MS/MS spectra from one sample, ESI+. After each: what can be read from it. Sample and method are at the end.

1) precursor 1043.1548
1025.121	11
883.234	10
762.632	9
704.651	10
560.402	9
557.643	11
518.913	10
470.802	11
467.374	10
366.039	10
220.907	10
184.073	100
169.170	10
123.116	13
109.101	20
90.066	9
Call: Small ions: 169.170 C10H21N2+, 109.101 C8H13+. RT 76.5 min.

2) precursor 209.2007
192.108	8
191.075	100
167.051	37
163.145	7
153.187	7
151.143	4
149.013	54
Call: Ion formula C13H25N2+; adduct and structure open. This scan alone may not settle the call. Much of the strong signal is not assigned to this ion. RT 76.8 min.

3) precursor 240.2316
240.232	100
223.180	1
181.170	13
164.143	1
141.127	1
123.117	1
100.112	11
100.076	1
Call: Tentative composition C15H30NO+. RT 76.8 min.

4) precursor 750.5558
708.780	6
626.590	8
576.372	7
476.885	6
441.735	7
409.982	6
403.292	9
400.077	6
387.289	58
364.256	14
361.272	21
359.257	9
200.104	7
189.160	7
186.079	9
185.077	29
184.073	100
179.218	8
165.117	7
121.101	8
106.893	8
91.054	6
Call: Small ions: 121.101 C9H13+, 91.054 C7H7+. RT 76.9 min.

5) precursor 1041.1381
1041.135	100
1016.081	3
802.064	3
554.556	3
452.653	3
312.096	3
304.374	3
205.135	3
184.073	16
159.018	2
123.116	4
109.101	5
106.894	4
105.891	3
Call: Small ions: 123.116 C9H15+, 109.101 C8H13+. RT 77.1 min.

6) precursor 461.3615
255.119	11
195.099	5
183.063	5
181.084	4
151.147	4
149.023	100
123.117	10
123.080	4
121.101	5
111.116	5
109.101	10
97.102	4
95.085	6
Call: Ion C29H49O4+, likely [M+H]+ of C29H48O4; structure open. This scan alone may not settle the call. Confidence 0.72. RT 77.2 min.
Annotated peaks: m/z 95.085 C7H11+; m/z 97.102 C7H13+; m/z 109.101 C8H13+; m/z 111.116 C8H15+; m/z 121.101 C9H13+; m/z 123.080 C8H11O+; m/z 123.117 C9H15+; m/z 149.023 C8H5O3+; m/z 151.147 C11H19+; m/z 183.063 C9H11O4+

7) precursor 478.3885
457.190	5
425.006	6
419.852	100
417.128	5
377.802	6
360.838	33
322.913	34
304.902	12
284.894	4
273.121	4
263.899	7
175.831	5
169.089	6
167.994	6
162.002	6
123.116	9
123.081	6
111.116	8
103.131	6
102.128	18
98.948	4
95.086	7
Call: Tentative composition C29H52NO4+. This scan alone may not settle the call. Much of the strong signal is not assigned to this ion. RT 77.4 min.

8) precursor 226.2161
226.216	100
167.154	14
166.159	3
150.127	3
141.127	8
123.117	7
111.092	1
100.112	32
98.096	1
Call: Tentative composition C14H28NO+. This spectrum alone may not be enough to confirm it. Confidence 0.69. RT 77.4 min.
Annotated peaks: m/z 98.096 C6H12N+; m/z 100.112 C6H14N+; m/z 123.117 C9H15+; m/z 141.127 C9H17O+; m/z 166.159 C11H20N+; m/z 226.216 C14H28NO+ precursor

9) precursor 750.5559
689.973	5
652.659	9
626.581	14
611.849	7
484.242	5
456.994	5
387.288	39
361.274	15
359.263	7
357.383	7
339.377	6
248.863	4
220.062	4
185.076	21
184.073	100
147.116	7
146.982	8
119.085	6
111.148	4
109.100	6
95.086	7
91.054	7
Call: Small ions: 119.085 C9H11+, 95.086 C7H11+, 91.054 C7H7+. RT 77.9 min.

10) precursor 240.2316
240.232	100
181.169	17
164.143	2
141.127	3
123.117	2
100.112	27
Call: Tentative composition C15H30NO+. Confidence 0.64. RT 77.9 min.
Annotated peaks: m/z 100.112 C6H14N+; m/z 123.117 C9H15+; m/z 141.127 C9H17O+; m/z 240.232 C15H30NO+ precursor

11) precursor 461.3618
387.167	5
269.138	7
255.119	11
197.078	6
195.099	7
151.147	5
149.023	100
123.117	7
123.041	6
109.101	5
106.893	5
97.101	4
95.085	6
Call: Ion C29H49O4+, likely [M+H]+ of C29H48O4; structure open. Likely class: Benzene and substituted derivatives. This scan alone may not settle the call. Confidence 0.84. RT 78.3 min.
Annotated peaks: m/z 95.085 C7H11+; m/z 97.101 C7H13+; m/z 109.101 C8H13+; m/z 123.117 C9H15+; m/z 149.023 C8H5O3+; m/z 151.147 C11H19+
Possible structures for C29H48O4 [M+H]+ (probability): 1-O-decyl 2-O-undecyl benzene-1,2-dicarboxylate, CCCCCCCCCCCOC(=O)c1ccccc1C(=O)OCCCCCCCCCC, p=0.18; 2-henicosoxycarbonylbenzoic acid, CCCCCCCCCCCCCCCCCCCCCOC(=O)c1ccccc1C(=O)O, p=0.07; 1-O-decyl 2-O-(9-methyldecyl) benzene-1,2-dicarboxylate, CCCCCCCCCCOC(=O)c1ccccc1C(=O)OCCCCCCCCC(C)C, p=0.03; something else, p=0.72

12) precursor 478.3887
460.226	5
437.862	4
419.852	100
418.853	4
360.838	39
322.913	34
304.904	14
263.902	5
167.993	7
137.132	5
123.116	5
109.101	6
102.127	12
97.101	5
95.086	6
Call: Tentative composition C29H52NO4+. This scan alone may not settle the call. Much of the strong signal is not assigned to this ion. RT 78.4 min.

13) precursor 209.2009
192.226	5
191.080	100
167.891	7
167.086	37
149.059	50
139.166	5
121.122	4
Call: Ion formula C13H25N2+; adduct and structure open. This scan alone may not settle the call. Much of the strong signal is not assigned to this ion. RT 78.8 min.

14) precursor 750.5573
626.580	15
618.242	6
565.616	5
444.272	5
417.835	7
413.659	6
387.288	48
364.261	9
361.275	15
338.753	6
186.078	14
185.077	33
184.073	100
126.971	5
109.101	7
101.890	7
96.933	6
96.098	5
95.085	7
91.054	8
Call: Small ions: 109.101 C8H13+, 91.054 C7H7+. RT 78.9 min.

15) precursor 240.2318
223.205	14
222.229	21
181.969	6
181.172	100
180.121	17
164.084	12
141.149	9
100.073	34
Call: Tentative composition C15H30NO+. This scan alone may not settle the call. Much of the strong signal is not assigned to this ion. RT 79.0 min.

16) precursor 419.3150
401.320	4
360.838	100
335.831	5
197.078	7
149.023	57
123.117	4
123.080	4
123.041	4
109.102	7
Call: Ion C26H43O4+, likely [M+H]+ of C26H42O4; structure open. Much of the strong signal is not assigned to this ion. RT 79.2 min.

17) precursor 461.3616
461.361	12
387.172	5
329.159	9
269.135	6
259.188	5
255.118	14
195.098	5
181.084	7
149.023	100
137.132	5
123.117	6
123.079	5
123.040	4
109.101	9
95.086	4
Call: Ion C29H49O4+, likely [M+H]+ of C29H48O4; structure open. Likely class: Benzene and substituted derivatives. This scan alone may not settle the call. Confidence 0.74. RT 79.3 min.
Annotated peaks: m/z 95.086 C7H11+; m/z 109.101 C8H13+; m/z 123.079 C8H11O+; m/z 123.117 C9H15+; m/z 137.132 C10H17+; m/z 149.023 C8H5O3+; m/z 461.361 C29H49O4+ precursor
Possible structures for C29H48O4 [M+H]+ (probability): 1-O-decyl 2-O-undecyl benzene-1,2-dicarboxylate, CCCCCCCCCCCOC(=O)c1ccccc1C(=O)OCCCCCCCCCC, p=0.15; 2-henicosoxycarbonylbenzoic acid, CCCCCCCCCCCCCCCCCCCCCOC(=O)c1ccccc1C(=O)O, p=0.05; something else, p=0.80

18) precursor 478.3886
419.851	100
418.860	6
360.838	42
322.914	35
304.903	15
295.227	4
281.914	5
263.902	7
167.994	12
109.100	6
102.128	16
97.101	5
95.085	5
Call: Tentative composition C29H52NO4+. This scan alone may not settle the call. Much of the strong signal is not assigned to this ion. RT 79.5 min.

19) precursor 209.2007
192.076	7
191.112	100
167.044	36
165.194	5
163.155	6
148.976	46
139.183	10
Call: Ion formula C13H25N2+; adduct and structure open. This scan alone may not settle the call. Much of the strong signal is not assigned to this ion. RT 79.9 min.

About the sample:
Sample origin: Homo sapiens
Acquired on: LTQ Orbitrap Velos
Treatment: icMERS-CoV infection
Material: primary lung fibroblasts
Time: 24 h
Method: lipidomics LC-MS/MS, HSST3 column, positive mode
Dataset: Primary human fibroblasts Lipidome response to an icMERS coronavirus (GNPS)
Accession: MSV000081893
